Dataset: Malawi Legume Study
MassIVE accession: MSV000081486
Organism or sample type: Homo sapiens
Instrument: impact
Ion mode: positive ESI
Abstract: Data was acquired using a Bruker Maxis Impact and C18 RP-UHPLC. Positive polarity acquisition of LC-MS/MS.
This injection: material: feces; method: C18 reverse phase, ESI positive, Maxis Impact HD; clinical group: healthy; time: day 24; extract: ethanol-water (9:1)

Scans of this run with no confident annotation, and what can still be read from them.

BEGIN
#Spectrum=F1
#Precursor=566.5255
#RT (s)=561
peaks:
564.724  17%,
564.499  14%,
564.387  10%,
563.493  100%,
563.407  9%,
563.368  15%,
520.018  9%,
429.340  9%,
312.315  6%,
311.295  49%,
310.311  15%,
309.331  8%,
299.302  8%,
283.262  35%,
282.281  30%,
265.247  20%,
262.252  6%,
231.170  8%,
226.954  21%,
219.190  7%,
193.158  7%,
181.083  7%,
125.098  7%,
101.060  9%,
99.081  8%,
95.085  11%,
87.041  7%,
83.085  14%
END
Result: Low-mass fragments fit 99.081 C6H11O+, 83.085 C6H11+.

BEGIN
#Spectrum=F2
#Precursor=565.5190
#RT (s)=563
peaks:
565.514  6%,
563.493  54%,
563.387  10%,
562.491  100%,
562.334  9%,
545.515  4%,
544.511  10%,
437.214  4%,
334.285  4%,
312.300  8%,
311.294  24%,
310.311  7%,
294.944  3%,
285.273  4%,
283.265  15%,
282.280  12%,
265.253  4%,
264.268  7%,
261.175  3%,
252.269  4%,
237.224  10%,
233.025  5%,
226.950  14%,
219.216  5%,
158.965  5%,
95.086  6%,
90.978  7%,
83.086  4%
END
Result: Ion formula probably C36H69O4+.

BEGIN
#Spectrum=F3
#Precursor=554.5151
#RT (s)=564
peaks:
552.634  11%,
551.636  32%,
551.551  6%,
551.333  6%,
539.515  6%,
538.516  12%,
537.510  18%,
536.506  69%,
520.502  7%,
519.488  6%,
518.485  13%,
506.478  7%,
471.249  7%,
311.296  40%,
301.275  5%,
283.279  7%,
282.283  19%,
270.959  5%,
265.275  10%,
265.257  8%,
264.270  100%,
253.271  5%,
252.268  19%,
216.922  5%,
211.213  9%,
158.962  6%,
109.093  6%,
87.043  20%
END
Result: Probably Cer 34:1;O3, C34H67NO4, as [M+H]+. Confidence 0.74.
Peaks:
  536.506 = C34H66NO3+ (H2O lost)
  311.296 = C20H39O2+
  301.275 = C18H37O3+
  264.270 = C18H34N+
  252.268 = C17H34N+
  87.043 = C4H7O2+

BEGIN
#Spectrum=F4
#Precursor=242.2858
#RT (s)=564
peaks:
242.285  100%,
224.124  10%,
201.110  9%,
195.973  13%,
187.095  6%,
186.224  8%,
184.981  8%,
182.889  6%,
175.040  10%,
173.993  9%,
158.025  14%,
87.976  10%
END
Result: Ion formula probably C16H36N+. A better scan would help confirm this.

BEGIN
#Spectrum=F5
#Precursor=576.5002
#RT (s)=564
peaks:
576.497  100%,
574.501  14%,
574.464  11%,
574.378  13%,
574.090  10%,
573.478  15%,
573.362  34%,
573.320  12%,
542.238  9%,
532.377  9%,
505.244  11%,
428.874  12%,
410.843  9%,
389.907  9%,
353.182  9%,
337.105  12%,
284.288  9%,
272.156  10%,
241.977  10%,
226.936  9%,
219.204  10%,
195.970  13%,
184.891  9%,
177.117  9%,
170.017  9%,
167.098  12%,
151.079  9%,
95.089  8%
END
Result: Ion formula probably C34H67NNaO4+. Another ion of the same compound would help confirm this.

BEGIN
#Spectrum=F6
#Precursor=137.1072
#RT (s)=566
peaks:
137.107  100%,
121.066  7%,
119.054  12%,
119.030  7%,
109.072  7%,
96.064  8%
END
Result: C8H13N2+; most likely C8H12N2 as [M+H]+. No structure assigned.

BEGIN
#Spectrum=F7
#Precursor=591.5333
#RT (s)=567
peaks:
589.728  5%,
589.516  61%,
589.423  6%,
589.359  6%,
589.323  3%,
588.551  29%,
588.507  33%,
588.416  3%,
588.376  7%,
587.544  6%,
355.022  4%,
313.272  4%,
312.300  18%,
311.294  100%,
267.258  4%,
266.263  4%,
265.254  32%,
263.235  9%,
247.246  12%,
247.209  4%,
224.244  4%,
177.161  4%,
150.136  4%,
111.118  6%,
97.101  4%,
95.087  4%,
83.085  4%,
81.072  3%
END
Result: Ion formula C38H71O4+; adduct and structure open. A better scan would help confirm this.

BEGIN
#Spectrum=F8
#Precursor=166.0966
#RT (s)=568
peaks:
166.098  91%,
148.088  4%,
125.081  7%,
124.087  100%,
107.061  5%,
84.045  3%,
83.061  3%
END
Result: C8H12N3O+; most likely C8H11N3O as [M+H]+. No structure assigned. Confidence 0.88.
Chance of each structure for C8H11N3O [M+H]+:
  CC(=O)Nc1ccc(C)c(N)n1 (in silico): 0.08
  CC(=O)Nc1cc(C)cc(N)n1 (in silico): 0.04
  CC(=O)Nc1nc(N)ccc1C (in silico): 0.03
  other: 0.85
Peaks:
  166.098 = C8H12N3O+ precursor
  124.087 = C6H10N3+ (C2H2O lost)
  107.061 = C6H7N2+ (C2H5NO lost)

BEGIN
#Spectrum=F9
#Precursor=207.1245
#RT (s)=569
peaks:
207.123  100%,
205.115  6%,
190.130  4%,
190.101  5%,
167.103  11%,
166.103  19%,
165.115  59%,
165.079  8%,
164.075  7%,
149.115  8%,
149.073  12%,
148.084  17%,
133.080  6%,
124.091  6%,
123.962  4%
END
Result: Ion formula C10H15N4O+; adduct and structure open. A better scan would help confirm this.

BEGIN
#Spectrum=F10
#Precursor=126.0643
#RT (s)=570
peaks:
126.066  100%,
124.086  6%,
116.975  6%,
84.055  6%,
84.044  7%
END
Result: C5H8N3O+; most likely C5H7N3O as [M+H]+. No structure assigned. Confidence 0.76.
Chance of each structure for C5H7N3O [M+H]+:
  2-amino-4-hydroxy-6-methylpyrimidine, Cc1cc(O)nc(N)n1: 0.20
  other: 0.80
Peaks:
  126.066 = C5H8N3O+ precursor
  84.055 = C3H6N3+ (C2H2O lost)
  84.044 = C4H6NO+ (CH2N2 lost)

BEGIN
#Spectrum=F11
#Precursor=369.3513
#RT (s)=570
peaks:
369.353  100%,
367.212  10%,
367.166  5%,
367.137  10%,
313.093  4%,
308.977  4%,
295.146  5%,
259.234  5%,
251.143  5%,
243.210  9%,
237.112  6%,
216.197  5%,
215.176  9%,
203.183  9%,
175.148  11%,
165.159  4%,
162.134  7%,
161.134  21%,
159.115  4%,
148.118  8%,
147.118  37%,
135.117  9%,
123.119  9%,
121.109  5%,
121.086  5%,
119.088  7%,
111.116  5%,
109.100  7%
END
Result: Ion formula C27H45+; adduct and structure open.

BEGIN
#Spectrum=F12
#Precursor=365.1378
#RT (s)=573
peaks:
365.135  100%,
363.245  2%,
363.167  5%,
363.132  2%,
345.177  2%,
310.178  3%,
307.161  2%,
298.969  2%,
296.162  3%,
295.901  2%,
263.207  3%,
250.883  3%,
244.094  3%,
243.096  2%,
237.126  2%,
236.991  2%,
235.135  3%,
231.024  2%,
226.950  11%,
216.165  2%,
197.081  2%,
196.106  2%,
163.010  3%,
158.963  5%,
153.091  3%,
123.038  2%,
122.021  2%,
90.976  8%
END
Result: Ion formula probably C20H22NaO5+. A better scan would help confirm this.

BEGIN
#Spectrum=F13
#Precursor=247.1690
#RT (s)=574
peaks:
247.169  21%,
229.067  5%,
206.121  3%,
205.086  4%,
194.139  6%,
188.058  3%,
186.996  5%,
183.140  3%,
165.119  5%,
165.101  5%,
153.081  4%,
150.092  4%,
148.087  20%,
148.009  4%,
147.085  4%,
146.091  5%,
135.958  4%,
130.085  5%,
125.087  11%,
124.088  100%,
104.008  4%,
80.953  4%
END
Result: Ion formula probably C16H23O2+. A better scan would help confirm this. Confidence 0.75.

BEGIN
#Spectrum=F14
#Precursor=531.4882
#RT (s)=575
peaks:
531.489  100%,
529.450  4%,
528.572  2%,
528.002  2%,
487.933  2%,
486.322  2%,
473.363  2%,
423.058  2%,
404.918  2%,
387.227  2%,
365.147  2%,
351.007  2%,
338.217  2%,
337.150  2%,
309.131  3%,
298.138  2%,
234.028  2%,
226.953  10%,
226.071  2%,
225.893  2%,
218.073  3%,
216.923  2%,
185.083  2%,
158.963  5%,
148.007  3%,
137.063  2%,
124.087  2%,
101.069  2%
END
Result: Ion formula probably C32H64N2NaO2+. Another ion of the same compound would help confirm this.

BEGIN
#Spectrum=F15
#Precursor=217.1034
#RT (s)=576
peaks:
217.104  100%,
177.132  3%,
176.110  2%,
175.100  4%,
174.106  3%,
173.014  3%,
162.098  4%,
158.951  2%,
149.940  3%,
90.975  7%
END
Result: Reads as inorganic or metal-containing ion. A better scan would help confirm this. Confidence 0.67.

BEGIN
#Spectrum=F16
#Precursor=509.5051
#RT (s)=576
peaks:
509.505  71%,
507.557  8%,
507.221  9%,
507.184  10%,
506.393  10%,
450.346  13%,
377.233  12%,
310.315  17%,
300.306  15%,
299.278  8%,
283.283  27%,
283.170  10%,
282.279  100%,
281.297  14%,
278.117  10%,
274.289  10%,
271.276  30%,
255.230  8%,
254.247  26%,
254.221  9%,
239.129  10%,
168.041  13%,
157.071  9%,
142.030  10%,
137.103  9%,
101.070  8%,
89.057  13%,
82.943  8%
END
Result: [M+H]+ of C32H64N2O2; a weak lead is N-[2-(tetradecanoylamino)ethyl]hexadecanamide, CCCCCCCCCCCCCCCC(=O)NCCNC(=O)CCCCCCCCCCCCC or something close to it. A better scan would help confirm this. Confidence 0.67.
Chance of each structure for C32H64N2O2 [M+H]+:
  N-[2-(tetradecanoylamino)ethyl]hexadecanamide, CCCCCCCCCCCCCCCC(=O)NCCNC(=O)CCCCCCCCCCCCC: 0.67
  other: 0.33
Peaks:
  509.505 = C32H65N2O2+ precursor
  282.279 = C18H36NO+
  281.297 = C18H37N2+
  271.276 = C16H35N2O+
  254.247 = C16H32NO+
  101.070 = C4H9N2O+

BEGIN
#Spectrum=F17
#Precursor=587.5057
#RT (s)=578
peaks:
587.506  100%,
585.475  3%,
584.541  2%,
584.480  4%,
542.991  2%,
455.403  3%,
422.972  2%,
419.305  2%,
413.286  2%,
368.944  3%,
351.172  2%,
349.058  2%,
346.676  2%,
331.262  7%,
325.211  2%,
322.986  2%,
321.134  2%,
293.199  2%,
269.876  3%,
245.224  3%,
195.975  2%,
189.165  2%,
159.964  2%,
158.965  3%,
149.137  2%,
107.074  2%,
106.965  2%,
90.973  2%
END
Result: Ion formula probably C38H67O4+. A better scan would help confirm this.

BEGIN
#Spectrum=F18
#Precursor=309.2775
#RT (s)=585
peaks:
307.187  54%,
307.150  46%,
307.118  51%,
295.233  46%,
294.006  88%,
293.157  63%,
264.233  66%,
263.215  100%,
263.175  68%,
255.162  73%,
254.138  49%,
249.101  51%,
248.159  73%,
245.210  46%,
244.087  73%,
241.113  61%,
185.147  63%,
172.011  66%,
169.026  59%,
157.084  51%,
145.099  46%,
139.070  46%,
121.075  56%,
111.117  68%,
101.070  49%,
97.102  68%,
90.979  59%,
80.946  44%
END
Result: Ion formula probably C20H37O2+. A better scan would help confirm this.

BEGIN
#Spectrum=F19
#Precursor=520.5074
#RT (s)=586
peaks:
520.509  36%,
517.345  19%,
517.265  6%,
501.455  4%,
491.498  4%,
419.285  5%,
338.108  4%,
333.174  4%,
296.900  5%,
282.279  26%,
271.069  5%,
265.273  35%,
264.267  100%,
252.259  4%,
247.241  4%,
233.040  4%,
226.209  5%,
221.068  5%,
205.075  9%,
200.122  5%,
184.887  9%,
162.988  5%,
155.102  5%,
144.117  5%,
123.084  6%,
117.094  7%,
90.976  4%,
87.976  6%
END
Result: Ion formula C34H66NO2+; adduct and structure open.
